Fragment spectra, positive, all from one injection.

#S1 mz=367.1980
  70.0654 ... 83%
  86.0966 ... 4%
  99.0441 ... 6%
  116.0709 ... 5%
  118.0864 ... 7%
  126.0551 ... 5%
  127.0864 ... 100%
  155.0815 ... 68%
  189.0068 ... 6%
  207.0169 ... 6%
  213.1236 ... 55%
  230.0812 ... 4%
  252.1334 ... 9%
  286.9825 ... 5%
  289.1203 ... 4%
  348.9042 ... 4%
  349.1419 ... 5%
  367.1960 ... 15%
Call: Tentatively NCC(=O)N1CCCC1C(=O)N1CCCC1C(=O)N1CCCC1C(=O)O or a related isomer (C17H26N4O5, [M+H]+). Class: Polypeptides. tR 0.4 min.
Ranked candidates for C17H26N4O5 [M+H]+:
NCC(=O)N1CCCC1C(=O)N1CCCC1C(=O)N1CCCC1C(=O)O (0.64)
none of these (0.36)
Annotated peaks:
70.0654: C4H8N+
86.0966: C5H12N+
99.0441: C5H7O2+
116.0709: C5H10NO2+
118.0864: C5H12NO2+
126.0551: C6H8NO2+
127.0864: C6H11N2O+
155.0815: C7H11N2O2+
213.1236: C10H17N2O3+
252.1334: C12H18N3O3+
367.1960: C17H27N4O5+ (precursor)

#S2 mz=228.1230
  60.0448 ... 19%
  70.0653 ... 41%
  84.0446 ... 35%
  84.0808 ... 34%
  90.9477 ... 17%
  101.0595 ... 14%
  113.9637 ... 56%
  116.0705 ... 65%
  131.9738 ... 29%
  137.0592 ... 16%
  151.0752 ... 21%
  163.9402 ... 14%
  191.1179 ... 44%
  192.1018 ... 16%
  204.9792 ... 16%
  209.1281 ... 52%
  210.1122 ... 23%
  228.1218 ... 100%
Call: Ion formula probably C11H18NO4+. This scan alone may not settle the call. tR 0.5 min.
Annotated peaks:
60.0448: C2H6NO+
70.0653: C4H8N+
84.0446: C4H6NO+
84.0808: C5H10N+
101.0595: C5H9O2+
116.0705: C5H10NO2+
137.0592: C8H9O2+ (C3H9NO2 lost)
151.0752: C9H11O2+ (C2H7NO2 lost)
192.1018: C11H14NO2+ (2 H2O lost)
210.1122: C11H16NO3+ (H2O lost)
228.1218: C11H18NO4+ (precursor)

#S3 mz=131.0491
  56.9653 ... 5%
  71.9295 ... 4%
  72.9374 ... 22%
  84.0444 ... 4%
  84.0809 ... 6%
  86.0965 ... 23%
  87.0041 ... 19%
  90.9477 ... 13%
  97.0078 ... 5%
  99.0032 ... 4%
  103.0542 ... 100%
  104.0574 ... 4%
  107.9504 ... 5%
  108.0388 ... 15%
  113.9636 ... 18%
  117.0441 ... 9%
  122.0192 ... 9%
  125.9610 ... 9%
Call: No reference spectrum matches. Formula: undetermined. Precursor loses CO to 103.0542. Fragments with one fitting formula: 117.0441 C7H5N2+, 103.0542 C8H7+, 84.0809 C5H10N+. tR 0.5 min.

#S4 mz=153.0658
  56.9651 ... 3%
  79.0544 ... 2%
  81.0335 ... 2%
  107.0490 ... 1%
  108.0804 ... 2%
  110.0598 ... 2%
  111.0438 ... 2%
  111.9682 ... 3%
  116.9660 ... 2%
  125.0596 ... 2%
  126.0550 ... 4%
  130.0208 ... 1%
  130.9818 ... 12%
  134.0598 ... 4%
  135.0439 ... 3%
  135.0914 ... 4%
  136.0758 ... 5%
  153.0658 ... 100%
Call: Ion C7H9N2O2+, likely [M+H]+ of C7H8N2O2; structure open. tR 0.4 min.

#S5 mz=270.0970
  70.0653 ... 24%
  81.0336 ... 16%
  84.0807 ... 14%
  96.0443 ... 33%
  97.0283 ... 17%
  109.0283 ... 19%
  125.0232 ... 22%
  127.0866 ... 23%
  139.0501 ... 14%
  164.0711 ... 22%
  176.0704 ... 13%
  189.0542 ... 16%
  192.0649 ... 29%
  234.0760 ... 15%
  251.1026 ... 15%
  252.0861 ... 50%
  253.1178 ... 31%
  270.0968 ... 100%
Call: Ion formula probably C12H16NO6+. This scan alone may not settle the call. tR 0.4 min.
Annotated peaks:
70.0653: C4H8N+
81.0336: C5H5O+
84.0807: C5H10N+
96.0443: C5H6NO+
97.0283: C5H5O2+
109.0283: C6H5O2+
125.0232: C6H5O3+
164.0711: C9H10NO2+
176.0704: C10H10NO2+ (C2H6O4 lost)
189.0542: C11H9O3+ (CH7NO3 lost)
192.0649: C10H10NO3+ (C2H6O3 lost)
234.0760: C12H12NO4+ (2 H2O lost)
252.0861: C12H14NO5+ (H2O lost)
270.0968: C12H16NO6+ (precursor)

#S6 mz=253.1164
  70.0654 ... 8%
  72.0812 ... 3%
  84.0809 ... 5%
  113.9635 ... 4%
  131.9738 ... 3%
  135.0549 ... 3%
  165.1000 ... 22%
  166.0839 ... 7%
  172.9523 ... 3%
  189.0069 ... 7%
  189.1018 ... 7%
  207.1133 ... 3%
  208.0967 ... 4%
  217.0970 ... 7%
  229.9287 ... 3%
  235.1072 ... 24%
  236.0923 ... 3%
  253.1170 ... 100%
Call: Ion formula probably C10H18N2NaO4+. This scan alone may not settle the call. tR 0.5 min.

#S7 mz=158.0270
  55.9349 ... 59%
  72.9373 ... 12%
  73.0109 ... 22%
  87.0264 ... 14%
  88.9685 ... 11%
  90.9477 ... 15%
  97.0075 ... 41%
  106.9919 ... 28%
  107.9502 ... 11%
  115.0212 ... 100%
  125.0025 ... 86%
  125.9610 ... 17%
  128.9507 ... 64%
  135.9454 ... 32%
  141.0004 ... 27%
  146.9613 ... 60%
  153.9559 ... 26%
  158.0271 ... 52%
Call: The ion is C6H8NO2S+. Much of the strong signal is not assigned to this ion. tR 0.5 min.

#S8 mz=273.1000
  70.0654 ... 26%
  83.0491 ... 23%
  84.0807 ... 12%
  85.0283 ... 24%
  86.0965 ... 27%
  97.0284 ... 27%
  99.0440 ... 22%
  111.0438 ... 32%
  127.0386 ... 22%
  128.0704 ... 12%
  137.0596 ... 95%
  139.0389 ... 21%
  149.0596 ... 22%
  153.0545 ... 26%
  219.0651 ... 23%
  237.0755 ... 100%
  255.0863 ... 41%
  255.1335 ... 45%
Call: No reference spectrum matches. Formula: undetermined. Fragments with one fitting formula: 153.0545 C8H9O3+, 139.0389 C7H7O3+, 128.0704 C6H10NO2+, 127.0386 C6H7O3+, 111.0438 C6H7O2+, 99.0440 C5H7O2+, 97.0284 C5H5O2+, 86.0965 C5H12N+, 85.0283 C4H5O2+, 84.0807 C5H10N+, 83.0491 C5H7O+, 70.0654 C4H8N+. Often a marker: 86.0965 (leucine or isoleucine immonium), 70.0654 (proline immonium); isomers are possible. tR 0.4 min.

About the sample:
Source: Homo sapiens
Mass spectrometer: Q Exactive
Sample metadata: extract: 80% methanol; time: 16:00 h; material: saliva
Study: SEED - Saliva Dataset
MassIVE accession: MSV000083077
